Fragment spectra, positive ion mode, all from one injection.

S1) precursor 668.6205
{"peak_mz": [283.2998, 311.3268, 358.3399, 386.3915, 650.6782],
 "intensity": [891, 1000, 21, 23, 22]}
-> Ion formula C41H82NO5+; adduct and structure open. This scan alone may not settle the call. RT 23.7 min.

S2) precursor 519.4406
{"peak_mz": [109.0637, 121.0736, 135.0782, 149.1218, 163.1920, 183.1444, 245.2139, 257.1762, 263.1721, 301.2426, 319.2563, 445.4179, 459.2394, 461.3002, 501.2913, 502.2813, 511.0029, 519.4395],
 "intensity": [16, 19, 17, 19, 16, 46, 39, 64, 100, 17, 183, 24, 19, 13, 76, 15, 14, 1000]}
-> Ion formula C33H59O4+; adduct and structure open. This scan alone may not settle the call. RT 24.7 min.

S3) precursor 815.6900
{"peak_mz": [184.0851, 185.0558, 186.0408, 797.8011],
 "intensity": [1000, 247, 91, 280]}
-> Tentatively the lipid SM 42:2;O2 (C47H93N2O6P, [M+H]+). The selected precursor is its M+2 isotope peak. RT 23.4 min.

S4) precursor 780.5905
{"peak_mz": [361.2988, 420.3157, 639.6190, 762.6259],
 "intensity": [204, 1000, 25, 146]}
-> Ion formula probably C45H83NO7P+. This scan alone may not settle the call. RT 23.1 min.
Fragment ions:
  361.2988: C23H39NO2+•

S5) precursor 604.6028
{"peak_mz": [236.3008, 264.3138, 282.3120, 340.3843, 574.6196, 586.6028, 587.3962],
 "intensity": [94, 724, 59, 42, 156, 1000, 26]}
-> Ion formula probably C40H78NO2+. This scan alone may not settle the call. Some main peaks are unassigned, so the spectrum may be mixed. RT 24.5 min.

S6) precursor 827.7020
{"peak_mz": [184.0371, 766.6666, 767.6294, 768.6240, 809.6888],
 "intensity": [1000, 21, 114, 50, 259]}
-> Tentatively the lipid SM 43:2;O2 (C48H95N2O6P, [M+H]+). RT 23.9 min.
Fragment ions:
  184.0371: C4H11NO5P+
  767.6294: C46H88O6P+ (C2H8N2 lost)
  768.6240: C45H87NO6P+ (C3H9N lost)
  809.6888: C48H94N2O5P+ (H2O lost)

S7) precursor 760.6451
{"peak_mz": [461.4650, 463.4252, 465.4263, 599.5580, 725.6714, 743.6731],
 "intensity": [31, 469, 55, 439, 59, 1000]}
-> Ion formula C47H86NO6+; adduct and structure open. This scan alone may not settle the call. Some main peaks are unassigned, so the spectrum may be mixed. RT 24.9 min.

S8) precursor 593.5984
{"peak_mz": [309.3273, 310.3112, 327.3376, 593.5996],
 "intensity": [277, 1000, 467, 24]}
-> [M+H]+ of C38H76N2O2; probably CCCCCCCCCCCCCCCCCC(=O)NCCNC(=O)CCCCCCCCCCCCCCCCC or a near isomer. Likely class: Fatty Acyls. RT 23.9 min.
Candidates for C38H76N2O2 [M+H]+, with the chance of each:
  CCCCCCCCCCCCCCCCCC(=O)NCCNC(=O)CCCCCCCCCCCCCCCCC (75%)
  not listed (25%)
Fragment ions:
  309.3273: C20H41N2+
  310.3112: C20H40NO+
  327.3376: C20H43N2O+
  593.5996: C38H77N2O2+ precursor

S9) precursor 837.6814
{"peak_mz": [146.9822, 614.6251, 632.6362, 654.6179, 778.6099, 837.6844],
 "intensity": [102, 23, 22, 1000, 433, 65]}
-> Probably SM 42:1;O2, C47H95N2O6P, as [M+Na]+. RT 24.4 min.
Fragment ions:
  146.9822: C2H5NaO4P+
  778.6099: C44H86NNaO6P+ (C3H9N lost)
  837.6844: C47H95N2NaO6P+ precursor

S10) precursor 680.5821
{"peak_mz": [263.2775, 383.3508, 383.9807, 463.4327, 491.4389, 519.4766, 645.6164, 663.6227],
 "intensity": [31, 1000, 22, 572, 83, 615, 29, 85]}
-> Ion formula probably C41H78NO6+. RT 23.8 min.
Fragment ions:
  383.3508: C24H47O3+
  519.4766: C34H63O3+ (C7H15NO3 lost)

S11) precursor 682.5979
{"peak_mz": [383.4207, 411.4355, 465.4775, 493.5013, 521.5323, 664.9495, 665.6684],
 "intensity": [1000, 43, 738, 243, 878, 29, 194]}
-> Ion formula C41H80NO6+; adduct and structure open. This scan alone may not settle the call. RT 24.5 min.

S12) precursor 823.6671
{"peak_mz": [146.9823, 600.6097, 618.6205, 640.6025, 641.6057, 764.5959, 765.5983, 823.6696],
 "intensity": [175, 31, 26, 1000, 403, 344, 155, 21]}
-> Ion C46H93N2NaO6P+, likely [M+Na]+ of C46H93N2O6P; structure open. Likely class: Sphingolipids. RT 23.7 min.
Fragment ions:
  146.9823: C2H5NaO4P+
  764.5959: C43H84NNaO6P+ (C3H9N lost)
  823.6696: C46H93N2NaO6P+ precursor

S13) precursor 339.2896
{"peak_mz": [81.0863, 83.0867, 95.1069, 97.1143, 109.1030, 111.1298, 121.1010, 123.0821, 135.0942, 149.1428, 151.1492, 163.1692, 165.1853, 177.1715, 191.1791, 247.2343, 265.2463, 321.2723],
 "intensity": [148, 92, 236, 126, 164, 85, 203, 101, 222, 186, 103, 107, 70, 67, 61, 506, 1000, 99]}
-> Ion formula probably C21H39O3+. RT 23.3 min.

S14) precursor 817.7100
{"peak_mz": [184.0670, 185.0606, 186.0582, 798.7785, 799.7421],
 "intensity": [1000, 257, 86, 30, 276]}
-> Ion formula probably C47H98N2O6P+. This scan alone may not settle the call. Some main peaks are unassigned, so the spectrum may be mixed. RT 24.2 min.

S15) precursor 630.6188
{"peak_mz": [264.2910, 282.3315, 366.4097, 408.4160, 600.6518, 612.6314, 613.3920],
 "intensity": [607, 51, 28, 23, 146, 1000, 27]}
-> Ion formula C42H80NO2+; adduct and structure open. This scan alone may not settle the call. Some main peaks are unassigned, so the spectrum may be mixed. RT 24.4 min.

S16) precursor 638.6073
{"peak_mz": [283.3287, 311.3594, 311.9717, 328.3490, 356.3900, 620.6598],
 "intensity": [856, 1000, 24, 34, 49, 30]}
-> Ion formula probably C40H80NO4+. Some main peaks are unassigned, so the spectrum may be mixed. RT 23.7 min.

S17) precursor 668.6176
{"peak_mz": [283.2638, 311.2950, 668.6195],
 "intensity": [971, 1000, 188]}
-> Ion formula probably C41H82NO5+. RT 23.8 min.
Fragment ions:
  283.2638: C18H35O2+
  311.2950: C20H39O2+
  668.6195: C41H82NO5+ precursor

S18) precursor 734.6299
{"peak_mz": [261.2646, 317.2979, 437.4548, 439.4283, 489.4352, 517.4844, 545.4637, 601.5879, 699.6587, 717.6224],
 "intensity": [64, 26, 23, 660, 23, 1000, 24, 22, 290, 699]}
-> Ion formula probably C45H84NO6+. RT 24.8 min.
Fragment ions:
  439.4283: C32H55+
  517.4844: C31H65O5+

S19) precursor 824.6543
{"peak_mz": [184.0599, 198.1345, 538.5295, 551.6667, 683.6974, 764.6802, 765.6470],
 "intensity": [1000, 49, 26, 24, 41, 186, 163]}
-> Tentatively the lipid PC O-40:4 (C48H90NO7P, [M+H]+). This scan alone may not settle the call. RT 23.1 min.
Fragment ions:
  184.0599: C8H10NO4+

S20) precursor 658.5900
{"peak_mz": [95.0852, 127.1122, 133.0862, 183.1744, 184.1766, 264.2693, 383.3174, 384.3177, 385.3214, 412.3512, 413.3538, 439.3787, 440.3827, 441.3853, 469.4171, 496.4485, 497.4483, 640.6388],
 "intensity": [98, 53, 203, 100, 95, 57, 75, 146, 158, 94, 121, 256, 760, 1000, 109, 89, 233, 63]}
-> Ion formula probably C39H78NO6+. The selected precursor is its M+2 isotope peak. RT 24.5 min.

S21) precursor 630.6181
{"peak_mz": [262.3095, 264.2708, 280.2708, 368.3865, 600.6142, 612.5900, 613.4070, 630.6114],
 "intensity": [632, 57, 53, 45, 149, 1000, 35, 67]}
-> Ion formula probably C42H80NO2+. This scan alone may not settle the call. RT 24.6 min.

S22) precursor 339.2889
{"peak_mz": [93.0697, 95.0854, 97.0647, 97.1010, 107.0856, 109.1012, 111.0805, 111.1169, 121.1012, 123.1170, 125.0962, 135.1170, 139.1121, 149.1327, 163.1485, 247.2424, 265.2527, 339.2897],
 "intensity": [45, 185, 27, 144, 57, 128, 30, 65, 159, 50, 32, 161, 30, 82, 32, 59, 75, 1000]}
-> Ion C21H39O3+, likely [M+H-H2O]+ of C21H40O4; structure open. RT 23.5 min.
Fragment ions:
  93.0697: C7H9+
  95.0854: C7H11+
  97.0647: C6H9O+
  97.1010: C7H13+
  107.0856: C8H11+
  109.1012: C8H13+
  111.0805: C7H11O+
  111.1169: C8H15+
  121.1012: C9H13+
  123.1170: C9H15+
  125.0962: C8H13O+
  135.1170: C10H15+
  139.1121: C9H15O+
  149.1327: C11H17+ (C10H22O3 lost)
  163.1485: C12H19+ (C9H20O3 lost)
  247.2424: C18H31+ (C3H8O3 lost)
  265.2527: C18H33O+ (C3H6O2 lost)
  339.2897: C21H39O3+ precursor

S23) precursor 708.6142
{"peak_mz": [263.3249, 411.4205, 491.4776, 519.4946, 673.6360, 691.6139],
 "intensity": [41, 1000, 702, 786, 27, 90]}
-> Ion formula C43H82NO6+; adduct and structure open. This scan alone may not settle the call. RT 24.6 min.

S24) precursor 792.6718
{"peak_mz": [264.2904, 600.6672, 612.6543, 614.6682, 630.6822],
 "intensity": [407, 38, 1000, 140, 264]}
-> Probably HexCer 42:2;O2, C48H91NO8, as [M+H-H2O]+. This scan alone may not settle the call. RT 23.5 min.

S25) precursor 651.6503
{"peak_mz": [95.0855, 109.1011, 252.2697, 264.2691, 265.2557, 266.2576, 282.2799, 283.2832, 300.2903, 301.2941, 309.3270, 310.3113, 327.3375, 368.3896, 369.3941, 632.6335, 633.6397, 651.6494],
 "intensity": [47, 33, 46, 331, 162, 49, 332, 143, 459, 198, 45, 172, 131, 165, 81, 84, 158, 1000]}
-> Reads as inorganic or metal-containing ion. This scan alone may not settle the call. RT 23.9 min.

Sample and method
Source: Homo sapiens
Instrument: LTQ Velos ETD
Material: blood plasma
Method: LC-MS/MS lipidomics, positive mode
Study: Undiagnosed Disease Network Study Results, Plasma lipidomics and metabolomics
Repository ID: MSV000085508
